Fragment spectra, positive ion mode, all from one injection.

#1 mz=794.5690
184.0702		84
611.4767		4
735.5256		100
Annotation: Best ion formula, uncertain: C45H81NO8P+. tR 1079 s.

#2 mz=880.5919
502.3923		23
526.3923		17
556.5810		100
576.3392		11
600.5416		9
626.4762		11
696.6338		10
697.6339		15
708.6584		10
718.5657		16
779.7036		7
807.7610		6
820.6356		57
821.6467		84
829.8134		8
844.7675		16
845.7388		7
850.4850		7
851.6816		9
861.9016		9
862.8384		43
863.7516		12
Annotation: Best ion formula, uncertain: C45H87NO13P+. tR 1034 s.

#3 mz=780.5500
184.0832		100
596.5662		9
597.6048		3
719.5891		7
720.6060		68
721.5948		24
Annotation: Best ion formula, uncertain: C44H79NO8P+. tR 1054 s.

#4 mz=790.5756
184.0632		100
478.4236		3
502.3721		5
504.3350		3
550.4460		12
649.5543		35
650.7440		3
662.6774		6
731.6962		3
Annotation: Best ion formula, uncertain: C46H81NO7P+. tR 1154 s.

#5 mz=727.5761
184.0849		100 [C8H12N2O3+•]
667.6888		3
668.5970		54
709.6908		14
Annotation: Likely formula C41H79N2O6P ([M+H]+, ion C41H80N2O6P+). This scan alone may not settle the call. Estimated probability 0.79. tR 1029 s.

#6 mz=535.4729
93.0698		4 [C7H9+]
95.0854		31 [C7H11+]
97.0649		1 [C6H9O+]
97.1011		16 [C7H13+]
99.0804		2 [C6H11O+]
107.0856		6 [C8H11+]
109.1012		34 [C8H13+]
111.0802		2 [C7H11O+]
111.1168		9 [C8H15+]
121.1013		23 [C9H13+]
123.1170		16 [C9H15+]
125.1327		1 [C9H17+]
135.1171		20 [C10H15+]
137.1329		4 [C10H17+]
149.1326		6 [C11H17+]
191.1799		12 [C14H23+]
209.1903		23 [C14H25O+]
235.2425		2 [C17H31+]
253.2532		10 [C17H33O+]
417.8571		2
476.8697		2
535.4728		100 [C34H63O4+ precursor]
Annotation: Best ion formula, uncertain: C34H63O4+. tR 1084 s.

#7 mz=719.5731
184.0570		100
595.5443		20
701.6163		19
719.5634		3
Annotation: Best ion formula, uncertain: C39H80N2O7P+. This scan alone may not settle the call. tR 1050 s.

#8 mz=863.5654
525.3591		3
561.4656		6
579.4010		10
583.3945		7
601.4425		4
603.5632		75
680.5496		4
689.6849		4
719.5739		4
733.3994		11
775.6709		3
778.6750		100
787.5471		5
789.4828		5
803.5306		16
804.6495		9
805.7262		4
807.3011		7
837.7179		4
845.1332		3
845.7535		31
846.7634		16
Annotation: Best ion formula, uncertain: C45H84O13P+. This scan alone may not settle the call. Much of the strong signal is not assigned to this ion. tR 1037 s.

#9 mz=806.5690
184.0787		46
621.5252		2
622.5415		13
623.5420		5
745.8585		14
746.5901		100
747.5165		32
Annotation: Best ion formula, uncertain: C46H81NO8P+. This scan alone may not settle the call. tR 1055 s.

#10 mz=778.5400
146.9822		58 [C2H5NaO4P+]
184.0739		2
465.2391		4
573.4889		32
595.4714		100
719.4639		49 [C39H69NaO8P+ (loss of C3H9N)]
778.5374		26 [C42H78NNaO8P+ precursor]
Annotation: Best ion formula, uncertain: C42H78NNaO8P+. Estimated probability 0.51. tR 1028 s.

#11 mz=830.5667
146.9822		50 [C2H5NaO4P+]
339.2901		4
489.2389		2
515.2545		3
625.5204		22
647.5023		100
771.4954		16 [C43H73NaO8P+ (loss of C3H9N)]
830.5697		4 [C46H82NNaO8P+ precursor]
Annotation: Likely formula C46H82NO8P ([M+Na]+, ion C46H82NNaO8P+). Class: Glycerophospholipids. Estimated probability 0.78. tR 1133 s.

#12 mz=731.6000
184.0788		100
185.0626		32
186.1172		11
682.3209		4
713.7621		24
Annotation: Best ion formula, uncertain: C41H82N2O6P+. What was isolated is the M+2 isotope of that ion. tR 1116 s.

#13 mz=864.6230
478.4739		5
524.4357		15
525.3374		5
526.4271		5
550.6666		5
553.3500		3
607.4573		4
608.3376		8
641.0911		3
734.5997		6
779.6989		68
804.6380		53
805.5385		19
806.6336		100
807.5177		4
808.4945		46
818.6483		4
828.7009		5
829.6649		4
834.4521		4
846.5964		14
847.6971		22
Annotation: Best ion formula, uncertain: C46H90NO11S+. This scan alone may not settle the call. tR 1045 s.

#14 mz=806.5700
146.9822		52 [C2H5NaO4P+]
184.0739		5
465.2390		3
601.5207		28 [C39H69O4+]
623.5030		100
747.4953		56 [C41H73NaO8P+ (loss of C3H9N)]
806.5694		35 [C44H82NNaO8P+ precursor]
Annotation: Best ion formula, uncertain: C44H82NNaO8P+. Estimated probability 0.74. tR 1149 s.

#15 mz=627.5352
91.0541		17 [C7H7+]
93.0698		11 [C7H9+]
95.0854		29 [C7H11+]
97.1011		8 [C7H13+]
105.0698		16 [C8H9+]
107.0855		6 [C8H11+]
109.1012		17 [C8H13+]
111.1168		6 [C8H15+]
117.0700		8 [C9H9+]
119.0856		21 [C9H11+]
121.1014		7 [C9H13+]
123.1170		10 [C9H15+]
131.0857		7 [C10H11+]
133.1013		17 [C10H13+]
145.1016		6 [C11H13+]
147.1172		8 [C11H15+]
161.1323		5 [C12H17+]
203.1798		18 [C15H23+]
267.2682		6 [C18H35O+]
341.3057		100 [C21H41O3+]
395.3160		10 [C24H43O4+]
627.5360		36 [C41H71O4+ precursor]
Annotation: Best ion formula, uncertain: C41H71O4+. tR 1030 s.

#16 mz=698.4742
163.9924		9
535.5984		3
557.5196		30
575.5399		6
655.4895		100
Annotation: The ion is C36H70NNaO8P+. This scan alone may not settle the call. Much of the strong signal is not assigned to this ion. tR 1086 s.

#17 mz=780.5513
146.9822		91 [C2H5NaO4P+]
184.0739		13
465.2390		6 [C23H39NaO6P+]
575.5048		49
597.4865		100
721.4798		29 [C39H71NaO8P+ (loss of C3H9N)]
780.5532		10 [C42H80NNaO8P+ precursor]
Annotation: Likely formula C42H80NO8P ([M+Na]+, ion C42H80NNaO8P+). Estimated probability 0.83. tR 1147 s.

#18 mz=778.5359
146.9822		59 [C2H5NaO4P+]
184.0738		10
313.2747		4
441.2385		2
463.2230		5 [C23H37NaO6P+]
573.4888		28
595.4714		100
719.4638		21 [C39H69NaO8P+ (loss of C3H9N)]
778.5374		6 [C42H78NNaO8P+ precursor]
Annotation: Best ion formula, uncertain: C42H78NNaO8P+. Estimated probability 0.51. tR 1077 s.

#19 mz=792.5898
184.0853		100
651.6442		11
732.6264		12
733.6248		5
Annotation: Probably PC 38:4, C46H84NO8P, as [M+H-H2O]+. This scan alone may not settle the call. Estimated probability 0.73. tR 1174 s.

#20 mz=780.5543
184.0402		100 [C11H6NO2+]
596.5176		4
719.5621		4
720.5187		35
721.5225		12
Annotation: Probably PC 36:5, C44H78NO8P, as [M+H]+. Estimated probability 0.90. tR 1034 s.

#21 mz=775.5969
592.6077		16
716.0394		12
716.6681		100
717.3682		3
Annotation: Best ion formula, uncertain: C42H84N2O8P+. Much of the strong signal is not assigned to this ion. tR 1162 s.

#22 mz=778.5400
146.9821		49 [C2H5NaO4P+]
184.0737		3
573.4883		28
595.4710		100
719.4632		57 [C39H69NaO8P+ (loss of C3H9N)]
778.5369		33 [C42H78NNaO8P+ precursor]
Annotation: Best ion formula, uncertain: C42H78NNaO8P+. Estimated probability 0.51. tR 1051 s.

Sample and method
Mass spectrometer: LTQ Velos ETD
Run type: pooled QC
Method: LC-MS/MS lipidomics positive mode
Project: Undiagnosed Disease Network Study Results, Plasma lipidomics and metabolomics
